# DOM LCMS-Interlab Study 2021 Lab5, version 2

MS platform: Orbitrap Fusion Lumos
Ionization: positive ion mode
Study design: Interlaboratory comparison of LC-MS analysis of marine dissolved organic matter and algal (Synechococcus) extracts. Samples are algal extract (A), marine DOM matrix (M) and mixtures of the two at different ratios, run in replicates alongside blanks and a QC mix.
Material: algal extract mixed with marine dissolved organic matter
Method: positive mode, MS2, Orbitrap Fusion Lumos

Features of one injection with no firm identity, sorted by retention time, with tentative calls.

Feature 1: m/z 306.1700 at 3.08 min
81.069 | 2 = C6H9+; 93.070 | 2 = C7H9+; 96.080 | 4 = C6H10N+; 121.101 | 2 = C9H13+; 152.070 | 7 = C8H10NO2+; 190.122 | 2 = C12H16NO+; 200.107 | 2 = C13H14NO+; 214.086 | 2; 228.101 | 2 = C14H14NO2+; 228.138 | 3 = C15H18NO+; 232.096 | 3 = C13H14NO3+; 232.133 | 2 = C14H18NO2+; 244.133 | 2 = C15H18NO2+; 244.169 | 3 = C16H22NO+; 246.112 | 3 = C14H16NO3+; 256.133 | 3 = C16H18NO2+; 260.092 | 3; 260.128 | 4 = C15H18NO3+; 260.164 | 5 = C16H22NO2+; 262.180 | 6 = C16H24NO2+; 274.107 | 15; 274.143 | 10 = C16H20NO3+; 278.138 | 2 = C15H20NO4+; 288.086 | 3; 288.123 | 8; 288.159 | 12 = C17H22NO3+; 288.196 | 3; 306.170 | 100 = C17H24NO4+ (precursor)
Interpretation: Composition C17H24NO4+; not identified further.

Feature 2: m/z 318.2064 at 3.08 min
72.080 | 4 = C4H10N+; 83.049 | 2 = C5H7O+; 86.096 | 2 = C5H12N+; 99.044 | 4 = C5H7O2+; 109.064 | 2 = C7H9O+; 126.055 | 2 = C6H8NO2+; 136.075 | 2 = C8H10NO+; 143.085 | 2 = C11H11+; 171.080 | 2 = C12H11O+; 173.095 | 2 = C12H13O+; 191.070 | 2 = C11H11O3+; 199.074 | 2; 199.111 | 1 = C14H15O+; 201.090 | 2 = C13H13O2+; 219.100 | 2 = C13H15O3+; 219.133 | 2; 237.075 | 2; 258.147 | 2; 265.070 | 2; 265.106 | 2; 272.127 | 2; 283.080 | 4; 290.138 | 2; 300.104 | 5; 300.122 | 2; 300.158 | 4; 300.195 | 4 = C19H26NO2+; 318.205 | 100 = C19H28NO3+ (precursor)
Interpretation: Ion formula probably C19H28NO3+. This scan alone may not settle the call.

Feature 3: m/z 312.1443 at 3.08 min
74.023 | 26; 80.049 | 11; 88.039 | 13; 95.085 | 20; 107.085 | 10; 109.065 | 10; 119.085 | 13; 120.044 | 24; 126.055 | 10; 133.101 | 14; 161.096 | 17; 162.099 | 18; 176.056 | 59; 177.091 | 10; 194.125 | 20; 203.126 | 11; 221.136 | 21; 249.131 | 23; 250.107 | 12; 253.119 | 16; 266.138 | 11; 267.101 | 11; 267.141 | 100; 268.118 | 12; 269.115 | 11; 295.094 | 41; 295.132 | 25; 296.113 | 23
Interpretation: Ion C15H22NO6+, likely [M+H]+ of C15H21NO6; structure open.
